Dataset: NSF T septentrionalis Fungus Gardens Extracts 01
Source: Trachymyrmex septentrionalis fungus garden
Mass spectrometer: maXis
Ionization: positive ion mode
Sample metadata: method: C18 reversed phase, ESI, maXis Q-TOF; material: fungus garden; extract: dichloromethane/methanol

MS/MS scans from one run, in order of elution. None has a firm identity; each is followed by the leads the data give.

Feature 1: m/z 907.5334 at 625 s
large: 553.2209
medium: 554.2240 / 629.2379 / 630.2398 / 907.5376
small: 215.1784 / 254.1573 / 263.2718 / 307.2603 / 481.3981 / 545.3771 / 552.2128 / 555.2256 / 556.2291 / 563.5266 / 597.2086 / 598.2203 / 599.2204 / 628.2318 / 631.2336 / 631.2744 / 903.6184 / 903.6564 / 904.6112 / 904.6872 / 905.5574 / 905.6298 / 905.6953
Tentative composition C55H72N4NaO6+. Confidence 0.51.
Annotated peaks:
  597.2086: C34H30N4NaO5+
  907.5376: C55H72N4NaO6+ (precursor)
Possible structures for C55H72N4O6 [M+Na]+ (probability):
  Pheophytin-b, C=Cc1c(C)c2cc3nc(c4c5[nH]c(cc6nc(cc1[nH]2)C(C=O)=C6CC)c(C)c5C(=O)C4C(=O)OC)C(CCC(=O)OCC=C(C)CCCC(C)CCCC(C)CCCC(C)C)C3C, p=0.12
  none of these, p=0.88

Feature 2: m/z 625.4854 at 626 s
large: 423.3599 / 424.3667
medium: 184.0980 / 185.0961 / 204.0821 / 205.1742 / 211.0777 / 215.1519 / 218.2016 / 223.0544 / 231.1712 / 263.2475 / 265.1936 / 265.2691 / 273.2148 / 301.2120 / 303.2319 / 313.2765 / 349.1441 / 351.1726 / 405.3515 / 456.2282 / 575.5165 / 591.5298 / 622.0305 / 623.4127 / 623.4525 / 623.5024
Tentative composition C40H65O5+. A better scan would help confirm this.

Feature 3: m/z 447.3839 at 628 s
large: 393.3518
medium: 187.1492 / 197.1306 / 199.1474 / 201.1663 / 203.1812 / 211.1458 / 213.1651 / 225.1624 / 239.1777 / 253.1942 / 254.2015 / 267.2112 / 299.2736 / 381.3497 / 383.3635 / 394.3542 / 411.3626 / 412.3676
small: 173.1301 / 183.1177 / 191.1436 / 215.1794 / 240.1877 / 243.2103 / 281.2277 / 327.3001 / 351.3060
Tentative composition C29H51O3+. A better scan would help confirm this.

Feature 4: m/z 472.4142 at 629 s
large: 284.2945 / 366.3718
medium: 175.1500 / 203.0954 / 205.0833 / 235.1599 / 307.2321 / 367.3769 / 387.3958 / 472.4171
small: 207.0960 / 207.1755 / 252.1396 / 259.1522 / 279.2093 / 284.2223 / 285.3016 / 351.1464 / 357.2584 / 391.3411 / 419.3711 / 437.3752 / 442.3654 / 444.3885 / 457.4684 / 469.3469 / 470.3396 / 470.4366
Tentative composition C31H54NO2+. Confidence 0.59.
Annotated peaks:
  284.2945: C18H38NO+ (C13H16O lost)
  366.3718: C24H48NO+ (C7H6O lost)
  472.4171: C31H54NO2+ (precursor)

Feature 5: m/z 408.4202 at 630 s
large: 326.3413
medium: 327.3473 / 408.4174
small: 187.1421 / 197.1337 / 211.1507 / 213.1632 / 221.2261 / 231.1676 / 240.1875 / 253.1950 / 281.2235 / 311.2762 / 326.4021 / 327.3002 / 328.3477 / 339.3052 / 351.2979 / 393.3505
Tentative composition C27H54NO+. A better scan would help confirm this. Confidence 0.79.
Annotated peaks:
  326.3413: C21H44NO+ (C6H10 lost)
  408.4174: C27H54NO+ (precursor)

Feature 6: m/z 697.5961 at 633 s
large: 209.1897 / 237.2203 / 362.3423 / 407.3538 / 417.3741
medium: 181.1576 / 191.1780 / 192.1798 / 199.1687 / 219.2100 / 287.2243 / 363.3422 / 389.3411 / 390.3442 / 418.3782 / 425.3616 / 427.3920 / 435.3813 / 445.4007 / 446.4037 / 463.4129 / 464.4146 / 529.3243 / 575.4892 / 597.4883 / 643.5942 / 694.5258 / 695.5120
The ion is C42H81O7+. A better scan would help confirm this. Some main peaks are unassigned, so the spectrum may be mixed.

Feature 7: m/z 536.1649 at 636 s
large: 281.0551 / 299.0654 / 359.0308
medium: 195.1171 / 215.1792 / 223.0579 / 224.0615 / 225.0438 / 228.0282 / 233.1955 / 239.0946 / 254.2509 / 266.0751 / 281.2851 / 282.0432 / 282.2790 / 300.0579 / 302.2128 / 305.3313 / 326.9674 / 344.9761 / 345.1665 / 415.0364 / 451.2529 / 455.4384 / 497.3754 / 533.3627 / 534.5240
Likely siloxane background ion. A better scan would help confirm this. Confidence 0.93.

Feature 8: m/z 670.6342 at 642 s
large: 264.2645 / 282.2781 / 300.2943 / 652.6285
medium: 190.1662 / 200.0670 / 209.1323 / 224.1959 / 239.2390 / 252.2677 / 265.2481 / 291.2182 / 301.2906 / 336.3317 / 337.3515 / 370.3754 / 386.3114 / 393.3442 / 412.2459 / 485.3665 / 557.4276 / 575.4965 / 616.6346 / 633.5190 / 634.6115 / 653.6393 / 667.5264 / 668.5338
Probably Cer 41:0;O4, C41H83NO5, as [M+H]+. Some main peaks are unassigned, so the spectrum may be mixed.

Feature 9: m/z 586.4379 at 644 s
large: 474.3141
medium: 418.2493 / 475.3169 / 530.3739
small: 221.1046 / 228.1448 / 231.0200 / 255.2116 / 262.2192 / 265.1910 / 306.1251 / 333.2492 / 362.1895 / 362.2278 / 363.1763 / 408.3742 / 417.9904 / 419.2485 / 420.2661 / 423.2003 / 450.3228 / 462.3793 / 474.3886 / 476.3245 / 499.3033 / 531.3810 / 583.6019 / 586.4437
Likely formula C36H60NO3P ([M+H]+, ion C36H61NO3P+). Likely class: Benzene and substituted derivatives. Confidence 0.81.
Annotated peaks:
  418.2493: C24H37NO3P+ (C12H24 lost)
  474.3141: C28H45NO3P+ (C8H16 lost)
  530.3739: C32H53NO3P+ (C4H8 lost)
  586.4437: C36H61NO3P+ (precursor)
Possible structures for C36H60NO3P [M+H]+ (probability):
  CCCCN(CCCC)P(=O)(Oc1ccc(C(C)(C)C)cc1C(C)(C)C)Oc1ccc(C(C)(C)C)cc1C(C)(C)C (in silico), p=0.11
  CC(C)(C)c1cc(C(C)(C)C)c(OP(N)(=O)Oc2c(C(C)(C)C)cc(C(C)(C)C)cc2C(C)(C)C)c(C(C)(C)C)c1 (in silico), p=0.03
  none of these, p=0.86

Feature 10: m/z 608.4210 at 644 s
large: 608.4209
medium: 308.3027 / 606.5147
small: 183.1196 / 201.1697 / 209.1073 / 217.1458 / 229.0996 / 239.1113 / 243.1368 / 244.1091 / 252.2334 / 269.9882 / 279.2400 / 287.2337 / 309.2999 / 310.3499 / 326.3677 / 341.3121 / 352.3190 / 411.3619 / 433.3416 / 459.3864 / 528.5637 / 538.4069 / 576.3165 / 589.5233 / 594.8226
Tentative composition C36H60NNaO3P+. Another ion of the same compound would help confirm this.

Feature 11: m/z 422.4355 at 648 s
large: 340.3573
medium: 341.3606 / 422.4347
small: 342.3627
Likely N-cyclohexyldocosanamide, CCCCCCCCCCCCCCCCCCCCCC(=O)NC1CCCCC1 or a close isomer (C28H55NO, [M+H]+). Likely class: Fatty Acyls. Confidence 0.74.
Annotated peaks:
  340.3573: C22H46NO+ (C6H10 lost)
  422.4347: C28H56NO+ (precursor)
Possible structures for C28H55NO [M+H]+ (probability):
  N-cyclohexyldocosanamide, CCCCCCCCCCCCCCCCCCCCCC(=O)NC1CCCCC1, p=0.74
  none of these, p=0.26

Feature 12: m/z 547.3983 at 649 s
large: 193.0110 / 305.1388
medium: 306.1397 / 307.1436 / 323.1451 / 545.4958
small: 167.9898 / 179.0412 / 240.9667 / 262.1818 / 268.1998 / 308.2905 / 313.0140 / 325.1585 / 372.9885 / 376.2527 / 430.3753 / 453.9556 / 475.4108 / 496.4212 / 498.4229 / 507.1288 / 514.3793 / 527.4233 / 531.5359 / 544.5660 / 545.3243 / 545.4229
Likely formula C33H54O6 ([M+H]+, ion C33H55O6+).

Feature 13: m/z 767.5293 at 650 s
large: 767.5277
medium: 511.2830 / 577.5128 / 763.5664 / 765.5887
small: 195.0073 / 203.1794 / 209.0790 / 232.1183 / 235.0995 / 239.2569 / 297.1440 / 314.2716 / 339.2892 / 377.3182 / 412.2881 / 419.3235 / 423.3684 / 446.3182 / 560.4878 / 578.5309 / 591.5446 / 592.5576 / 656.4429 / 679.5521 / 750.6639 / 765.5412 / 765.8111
Tentative composition C41H76NaO11+. Another ion of the same compound would help confirm this.

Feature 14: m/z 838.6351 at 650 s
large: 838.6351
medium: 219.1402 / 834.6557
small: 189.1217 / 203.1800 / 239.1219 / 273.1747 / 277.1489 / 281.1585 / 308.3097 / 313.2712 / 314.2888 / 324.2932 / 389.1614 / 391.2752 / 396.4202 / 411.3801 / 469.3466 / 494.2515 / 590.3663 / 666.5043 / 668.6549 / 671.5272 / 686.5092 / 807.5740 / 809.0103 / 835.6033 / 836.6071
Tentative composition C46H89NNaO10+. Another ion of the same compound would help confirm this.

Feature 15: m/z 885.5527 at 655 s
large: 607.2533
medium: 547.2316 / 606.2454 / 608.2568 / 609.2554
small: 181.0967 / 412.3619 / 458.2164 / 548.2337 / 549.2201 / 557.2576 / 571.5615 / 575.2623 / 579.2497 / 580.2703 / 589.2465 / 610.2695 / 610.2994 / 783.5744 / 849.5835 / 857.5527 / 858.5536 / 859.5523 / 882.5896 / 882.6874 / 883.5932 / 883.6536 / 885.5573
Likely formula C55H72N4O6 ([M+H]+, ion C55H73N4O6+). Likely class: Tetrapyrroles and derivatives. Confidence 0.81.
Annotated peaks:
  547.2316: C33H31N4O4+
  575.2623: C35H35N4O4+
  580.2703: C36H38NO6+
  606.2454: C35H34N4O6+•
  607.2533: C35H35N4O6+
  857.5527: C54H73N4O5+ (CO lost)
  885.5573: C55H73N4O6+ (precursor)
Possible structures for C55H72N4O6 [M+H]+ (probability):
  Pheophytin-b, C=Cc1c(C)c2cc3nc(c4c5[nH]c(cc6nc(cc1[nH]2)C(C=O)=C6CC)c(C)c5C(=O)C4C(=O)OC)C(CCC(=O)OCC=C(C)CCCC(C)CCCC(C)CCCC(C)C)C3C, p=0.20
  C=CC1=C(C)c2cc3[nH]c(c4c5nc(cc6[nH]c(cc1n2)c(C=O)c6CC)C(C)=C5C(=O)C4C(=O)OC)C(CCC(=O)OCC=C(C)CCCC(C)CCCC(C)CCCC(C)C)C3C, p=0.09
  C=CC1=C(C)C2=NC1=CC1=NC(=C(CC)C1=CO)C=c1[nH]c3c(c1C)C(=O)C(C(=O)OC)C=3C1=NC(=C2)C(C)C1CCC(=O)OCC=C(C)CCCC(C)CCCC(C)CCCC(C)C, p=0.04
  none of these, p=0.67
